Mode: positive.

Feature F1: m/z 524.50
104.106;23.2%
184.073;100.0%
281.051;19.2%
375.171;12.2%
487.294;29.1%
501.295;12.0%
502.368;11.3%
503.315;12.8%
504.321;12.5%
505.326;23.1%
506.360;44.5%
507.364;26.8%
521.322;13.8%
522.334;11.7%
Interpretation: Reads as siloxane background ion. This scan alone may not settle the call. Estimated probability 0.93. Eluted at 19.8 min.

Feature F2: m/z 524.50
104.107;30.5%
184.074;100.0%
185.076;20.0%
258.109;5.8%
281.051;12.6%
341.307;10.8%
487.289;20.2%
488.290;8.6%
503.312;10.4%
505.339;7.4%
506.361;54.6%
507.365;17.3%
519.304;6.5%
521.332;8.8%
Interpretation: Reads as siloxane background ion. This scan alone may not settle the call. Estimated probability 0.93. Eluted at 19.7 min.

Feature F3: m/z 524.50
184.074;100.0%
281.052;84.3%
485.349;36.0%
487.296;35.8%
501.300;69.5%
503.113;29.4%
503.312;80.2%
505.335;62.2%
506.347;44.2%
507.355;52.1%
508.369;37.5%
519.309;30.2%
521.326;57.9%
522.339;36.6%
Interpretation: Reads as siloxane background ion. This scan alone may not settle the call. Estimated probability 0.93. Eluted at 20.0 min.

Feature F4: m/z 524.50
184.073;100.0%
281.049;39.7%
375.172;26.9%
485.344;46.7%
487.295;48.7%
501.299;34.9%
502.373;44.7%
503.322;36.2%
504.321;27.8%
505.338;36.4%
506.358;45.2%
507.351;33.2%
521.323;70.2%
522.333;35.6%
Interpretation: Reads as siloxane background ion. This scan alone may not settle the call. Estimated probability 0.93. Eluted at 19.8 min.

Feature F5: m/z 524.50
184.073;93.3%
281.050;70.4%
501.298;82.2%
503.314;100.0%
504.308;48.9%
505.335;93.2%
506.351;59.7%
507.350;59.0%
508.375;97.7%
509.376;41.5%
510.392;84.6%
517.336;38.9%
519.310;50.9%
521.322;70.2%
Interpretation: Reads as siloxane background ion. This scan alone may not settle the call. Estimated probability 0.93. Eluted at 20.0 min.

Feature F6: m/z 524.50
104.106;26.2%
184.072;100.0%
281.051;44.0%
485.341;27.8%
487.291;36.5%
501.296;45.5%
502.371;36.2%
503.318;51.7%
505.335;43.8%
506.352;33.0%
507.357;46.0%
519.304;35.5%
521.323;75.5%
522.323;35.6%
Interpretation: Reads as siloxane background ion. This scan alone may not settle the call. Estimated probability 0.93. Eluted at 19.9 min.

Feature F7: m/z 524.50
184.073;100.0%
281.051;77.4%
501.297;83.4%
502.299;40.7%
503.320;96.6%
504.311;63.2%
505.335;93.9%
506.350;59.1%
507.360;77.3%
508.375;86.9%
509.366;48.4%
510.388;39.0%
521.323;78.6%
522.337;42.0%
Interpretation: Reads as siloxane background ion. This scan alone may not settle the call. Estimated probability 0.93. Eluted at 20.0 min.

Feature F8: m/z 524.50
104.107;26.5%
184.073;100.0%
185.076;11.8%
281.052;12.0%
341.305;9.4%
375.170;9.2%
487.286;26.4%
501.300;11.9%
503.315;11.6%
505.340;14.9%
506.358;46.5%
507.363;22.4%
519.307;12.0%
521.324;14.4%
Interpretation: Reads as siloxane background ion. This scan alone may not settle the call. Estimated probability 0.93. Eluted at 19.7 min.

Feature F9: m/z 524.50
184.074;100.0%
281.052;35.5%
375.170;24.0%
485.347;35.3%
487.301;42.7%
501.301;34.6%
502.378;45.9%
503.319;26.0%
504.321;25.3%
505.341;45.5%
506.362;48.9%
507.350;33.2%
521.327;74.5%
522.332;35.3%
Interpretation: Reads as siloxane background ion. This scan alone may not settle the call. Estimated probability 0.93. Eluted at 19.8 min.

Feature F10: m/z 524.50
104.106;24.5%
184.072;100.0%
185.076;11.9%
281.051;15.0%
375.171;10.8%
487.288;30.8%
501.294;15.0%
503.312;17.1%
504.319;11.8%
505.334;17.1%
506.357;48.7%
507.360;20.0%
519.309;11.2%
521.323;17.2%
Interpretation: Reads as siloxane background ion. This scan alone may not settle the call. Estimated probability 0.93. Eluted at 19.7 min.

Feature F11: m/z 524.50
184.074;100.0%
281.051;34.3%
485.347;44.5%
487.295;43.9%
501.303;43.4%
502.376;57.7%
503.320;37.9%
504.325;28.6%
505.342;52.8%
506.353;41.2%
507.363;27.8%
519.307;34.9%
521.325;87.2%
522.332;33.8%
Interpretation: Reads as siloxane background ion. This scan alone may not settle the call. Estimated probability 0.93. Eluted at 19.9 min.

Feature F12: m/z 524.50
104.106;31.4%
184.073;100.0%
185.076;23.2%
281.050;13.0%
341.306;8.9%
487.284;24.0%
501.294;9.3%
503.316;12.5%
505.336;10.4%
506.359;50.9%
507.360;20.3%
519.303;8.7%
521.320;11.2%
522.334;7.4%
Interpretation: Reads as siloxane background ion. This scan alone may not settle the call. Estimated probability 0.93. Eluted at 19.7 min.

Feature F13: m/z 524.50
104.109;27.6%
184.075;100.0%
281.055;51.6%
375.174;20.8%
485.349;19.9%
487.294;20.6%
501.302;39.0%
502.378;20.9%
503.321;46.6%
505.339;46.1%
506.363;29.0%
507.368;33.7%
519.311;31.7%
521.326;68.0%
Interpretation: Reads as siloxane background ion. This scan alone may not settle the call. Estimated probability 0.93. Eluted at 19.9 min.

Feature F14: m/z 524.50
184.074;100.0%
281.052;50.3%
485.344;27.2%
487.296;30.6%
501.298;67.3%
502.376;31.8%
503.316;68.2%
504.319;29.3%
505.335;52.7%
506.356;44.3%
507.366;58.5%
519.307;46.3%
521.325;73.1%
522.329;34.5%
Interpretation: Reads as siloxane background ion. This scan alone may not settle the call. Estimated probability 0.93. Eluted at 20.0 min.

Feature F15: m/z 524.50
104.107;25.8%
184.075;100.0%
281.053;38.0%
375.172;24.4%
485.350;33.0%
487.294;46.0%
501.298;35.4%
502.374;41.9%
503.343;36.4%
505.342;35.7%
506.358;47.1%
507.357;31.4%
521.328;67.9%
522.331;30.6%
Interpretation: Reads as siloxane background ion. This scan alone may not settle the call. Estimated probability 0.93. Eluted at 19.8 min.

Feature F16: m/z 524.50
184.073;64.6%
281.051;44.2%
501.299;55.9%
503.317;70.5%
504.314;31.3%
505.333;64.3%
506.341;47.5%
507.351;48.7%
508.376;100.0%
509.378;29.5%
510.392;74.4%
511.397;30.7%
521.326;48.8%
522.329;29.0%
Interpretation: Reads as siloxane background ion. This scan alone may not settle the call. Estimated probability 0.93. Eluted at 20.0 min.

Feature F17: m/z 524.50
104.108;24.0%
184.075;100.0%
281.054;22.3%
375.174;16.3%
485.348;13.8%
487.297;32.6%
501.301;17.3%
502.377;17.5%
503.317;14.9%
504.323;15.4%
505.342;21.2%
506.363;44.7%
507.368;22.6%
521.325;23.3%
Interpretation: Reads as siloxane background ion. This scan alone may not settle the call. Estimated probability 0.93. Eluted at 19.8 min.

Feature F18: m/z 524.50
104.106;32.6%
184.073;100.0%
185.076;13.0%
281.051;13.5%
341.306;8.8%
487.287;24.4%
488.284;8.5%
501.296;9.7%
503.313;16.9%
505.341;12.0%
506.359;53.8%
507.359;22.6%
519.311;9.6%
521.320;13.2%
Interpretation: Reads as siloxane background ion. This scan alone may not settle the call. Estimated probability 0.93. Eluted at 19.7 min.

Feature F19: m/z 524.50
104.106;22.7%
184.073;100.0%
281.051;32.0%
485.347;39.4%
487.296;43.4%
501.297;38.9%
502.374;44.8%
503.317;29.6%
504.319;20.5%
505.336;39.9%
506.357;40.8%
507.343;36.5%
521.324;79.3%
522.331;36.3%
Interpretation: Reads as siloxane background ion. This scan alone may not settle the call. Estimated probability 0.93. Eluted at 19.9 min.

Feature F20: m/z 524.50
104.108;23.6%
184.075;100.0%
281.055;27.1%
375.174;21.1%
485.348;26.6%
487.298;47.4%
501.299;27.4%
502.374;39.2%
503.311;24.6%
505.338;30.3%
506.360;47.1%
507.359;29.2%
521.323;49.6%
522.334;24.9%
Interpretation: Reads as siloxane background ion. This scan alone may not settle the call. Estimated probability 0.93. Eluted at 19.8 min.

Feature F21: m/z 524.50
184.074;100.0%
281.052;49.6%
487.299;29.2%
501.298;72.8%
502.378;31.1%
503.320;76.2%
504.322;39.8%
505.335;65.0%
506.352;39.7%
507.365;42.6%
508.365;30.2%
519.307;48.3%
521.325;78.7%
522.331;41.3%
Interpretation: Reads as siloxane background ion. This scan alone may not settle the call. Estimated probability 0.93. Eluted at 20.0 min.

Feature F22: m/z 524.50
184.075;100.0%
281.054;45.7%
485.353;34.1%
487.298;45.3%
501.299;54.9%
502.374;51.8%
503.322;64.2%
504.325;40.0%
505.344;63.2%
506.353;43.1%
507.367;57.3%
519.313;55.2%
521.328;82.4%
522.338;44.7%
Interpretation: Reads as siloxane background ion. This scan alone may not settle the call. Estimated probability 0.93. Eluted at 19.9 min.

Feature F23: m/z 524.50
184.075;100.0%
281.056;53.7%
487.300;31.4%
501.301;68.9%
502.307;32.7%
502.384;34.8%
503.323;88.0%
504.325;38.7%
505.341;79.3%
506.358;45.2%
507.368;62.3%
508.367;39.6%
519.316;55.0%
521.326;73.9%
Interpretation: Reads as siloxane background ion. This scan alone may not settle the call. Estimated probability 0.93. Eluted at 20.0 min.

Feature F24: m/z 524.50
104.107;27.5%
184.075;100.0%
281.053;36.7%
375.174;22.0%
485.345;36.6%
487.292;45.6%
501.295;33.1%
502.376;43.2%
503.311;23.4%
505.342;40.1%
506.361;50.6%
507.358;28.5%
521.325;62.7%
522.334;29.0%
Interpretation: Reads as siloxane background ion. This scan alone may not settle the call. Estimated probability 0.93. Eluted at 19.8 min.

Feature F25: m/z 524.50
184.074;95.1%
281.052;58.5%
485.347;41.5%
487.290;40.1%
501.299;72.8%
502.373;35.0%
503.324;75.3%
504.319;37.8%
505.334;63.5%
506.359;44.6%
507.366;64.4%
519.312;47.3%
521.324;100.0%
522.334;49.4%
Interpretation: Reads as siloxane background ion. This scan alone may not settle the call. Estimated probability 0.93. Eluted at 19.9 min.

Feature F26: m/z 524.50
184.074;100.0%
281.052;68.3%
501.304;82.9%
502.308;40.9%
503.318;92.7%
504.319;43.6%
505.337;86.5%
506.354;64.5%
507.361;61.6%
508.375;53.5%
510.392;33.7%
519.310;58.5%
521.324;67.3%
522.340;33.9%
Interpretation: Reads as siloxane background ion. This scan alone may not settle the call. Estimated probability 0.93. Eluted at 20.0 min.

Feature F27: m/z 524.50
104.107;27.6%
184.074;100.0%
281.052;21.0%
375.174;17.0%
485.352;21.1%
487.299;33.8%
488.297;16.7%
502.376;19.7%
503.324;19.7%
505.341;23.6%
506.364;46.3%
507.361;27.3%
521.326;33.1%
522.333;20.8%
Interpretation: Reads as siloxane background ion. This scan alone may not settle the call. Estimated probability 0.93. Eluted at 19.8 min.

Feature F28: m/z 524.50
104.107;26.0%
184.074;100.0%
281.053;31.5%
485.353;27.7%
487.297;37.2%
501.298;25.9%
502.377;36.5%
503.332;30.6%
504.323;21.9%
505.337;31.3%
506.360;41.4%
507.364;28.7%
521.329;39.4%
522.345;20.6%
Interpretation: Reads as siloxane background ion. This scan alone may not settle the call. Estimated probability 0.93. Eluted at 19.8 min.

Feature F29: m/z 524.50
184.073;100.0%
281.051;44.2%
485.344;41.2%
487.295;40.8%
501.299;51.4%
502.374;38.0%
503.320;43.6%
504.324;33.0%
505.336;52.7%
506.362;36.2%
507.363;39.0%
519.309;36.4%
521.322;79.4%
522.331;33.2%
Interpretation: Reads as siloxane background ion. This scan alone may not settle the call. Estimated probability 0.93. Eluted at 19.9 min.

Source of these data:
Organism: Homo sapiens
Mass spectrometer: TripleTOF 5600+
Sample: method: SWATH positive mode; clinical group: NASH with hepatocellular carcinoma; material: serum
Data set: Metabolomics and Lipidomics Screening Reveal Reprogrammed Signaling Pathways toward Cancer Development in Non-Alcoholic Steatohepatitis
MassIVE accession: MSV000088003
